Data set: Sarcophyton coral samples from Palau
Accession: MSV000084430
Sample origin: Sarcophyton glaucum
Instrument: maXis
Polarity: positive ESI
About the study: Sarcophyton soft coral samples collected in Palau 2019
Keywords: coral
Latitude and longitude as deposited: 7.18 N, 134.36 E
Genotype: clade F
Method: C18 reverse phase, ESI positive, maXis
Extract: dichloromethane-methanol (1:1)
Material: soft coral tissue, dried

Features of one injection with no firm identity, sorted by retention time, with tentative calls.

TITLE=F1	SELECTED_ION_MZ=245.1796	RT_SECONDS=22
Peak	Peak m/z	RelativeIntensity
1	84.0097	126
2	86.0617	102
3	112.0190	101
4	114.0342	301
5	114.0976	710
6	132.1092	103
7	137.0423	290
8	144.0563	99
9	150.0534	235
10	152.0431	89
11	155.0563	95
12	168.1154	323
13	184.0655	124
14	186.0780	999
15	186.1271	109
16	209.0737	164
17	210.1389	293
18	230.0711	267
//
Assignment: No formula scored well. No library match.

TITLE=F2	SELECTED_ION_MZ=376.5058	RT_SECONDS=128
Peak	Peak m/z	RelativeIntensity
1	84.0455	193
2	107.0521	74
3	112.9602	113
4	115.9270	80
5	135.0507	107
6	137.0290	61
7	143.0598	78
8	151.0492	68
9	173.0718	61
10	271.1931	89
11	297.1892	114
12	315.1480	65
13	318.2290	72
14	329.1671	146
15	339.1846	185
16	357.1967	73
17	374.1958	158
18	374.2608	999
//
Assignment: Small ions: 143.0598 C9H7N2+. No formula scored well. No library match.

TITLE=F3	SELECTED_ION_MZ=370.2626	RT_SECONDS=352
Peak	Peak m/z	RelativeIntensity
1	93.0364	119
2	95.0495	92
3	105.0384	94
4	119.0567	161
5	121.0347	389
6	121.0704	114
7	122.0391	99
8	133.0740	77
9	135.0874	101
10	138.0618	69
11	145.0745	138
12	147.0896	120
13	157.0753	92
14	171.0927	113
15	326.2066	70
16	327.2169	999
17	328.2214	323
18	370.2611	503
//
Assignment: Small ions: 95.0495 C6H7O+. No formula scored well. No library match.

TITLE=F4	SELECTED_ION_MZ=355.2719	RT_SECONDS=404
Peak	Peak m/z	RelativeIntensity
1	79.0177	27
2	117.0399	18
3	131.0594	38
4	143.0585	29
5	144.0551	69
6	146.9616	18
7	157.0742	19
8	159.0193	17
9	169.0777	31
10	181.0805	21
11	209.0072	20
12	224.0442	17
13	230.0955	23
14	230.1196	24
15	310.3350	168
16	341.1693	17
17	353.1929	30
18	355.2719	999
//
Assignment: Small ions: 144.0551 C8H6N3+, 79.0177 C5H3O+. No formula scored well. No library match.

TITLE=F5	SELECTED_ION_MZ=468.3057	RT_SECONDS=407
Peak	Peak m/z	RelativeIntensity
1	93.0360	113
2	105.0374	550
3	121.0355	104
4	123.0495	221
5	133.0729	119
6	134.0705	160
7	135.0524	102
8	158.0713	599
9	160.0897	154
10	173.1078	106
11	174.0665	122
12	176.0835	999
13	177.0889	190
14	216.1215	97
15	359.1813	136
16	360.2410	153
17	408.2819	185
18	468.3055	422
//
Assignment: Small ions: 173.1078 C11H13N2+, 158.0713 C9H8N3+. No formula scored well. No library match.

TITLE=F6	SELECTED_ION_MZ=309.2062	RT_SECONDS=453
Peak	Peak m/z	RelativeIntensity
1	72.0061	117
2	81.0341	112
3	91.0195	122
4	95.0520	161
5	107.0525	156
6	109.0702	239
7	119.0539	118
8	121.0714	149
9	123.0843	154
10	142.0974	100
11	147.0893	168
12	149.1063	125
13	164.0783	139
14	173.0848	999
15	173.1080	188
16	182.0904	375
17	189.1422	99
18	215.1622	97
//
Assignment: Small ions: 173.1080 C11H13N2+. No formula scored well. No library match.

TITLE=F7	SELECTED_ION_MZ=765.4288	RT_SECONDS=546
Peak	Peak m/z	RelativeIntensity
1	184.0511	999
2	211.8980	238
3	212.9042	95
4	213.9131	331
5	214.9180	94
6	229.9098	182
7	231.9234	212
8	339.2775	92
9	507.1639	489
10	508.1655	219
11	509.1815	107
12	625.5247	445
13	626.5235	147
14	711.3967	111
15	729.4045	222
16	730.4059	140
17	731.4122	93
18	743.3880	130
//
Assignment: Mass differences fit 2 H2O to 729.4045, 3 H2O to 711.3967. No formula scored well. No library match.

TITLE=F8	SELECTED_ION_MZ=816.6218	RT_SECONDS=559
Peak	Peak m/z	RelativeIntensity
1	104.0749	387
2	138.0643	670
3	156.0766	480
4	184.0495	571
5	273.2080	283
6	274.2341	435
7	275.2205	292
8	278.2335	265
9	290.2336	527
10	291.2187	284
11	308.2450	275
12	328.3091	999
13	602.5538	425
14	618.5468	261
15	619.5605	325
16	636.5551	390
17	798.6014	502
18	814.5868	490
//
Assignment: Mass differences fit C6H12O6 to 636.5551. Small ions: 156.0766 C6H10N3O2+. No formula scored well. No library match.

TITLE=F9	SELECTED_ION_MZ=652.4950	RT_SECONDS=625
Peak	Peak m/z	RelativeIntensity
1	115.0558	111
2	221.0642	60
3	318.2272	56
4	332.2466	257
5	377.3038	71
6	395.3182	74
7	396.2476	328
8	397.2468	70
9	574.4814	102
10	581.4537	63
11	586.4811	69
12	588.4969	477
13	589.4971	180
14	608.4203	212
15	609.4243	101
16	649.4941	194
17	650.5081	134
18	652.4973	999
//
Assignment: Ion formula probably C41H66NO5+.
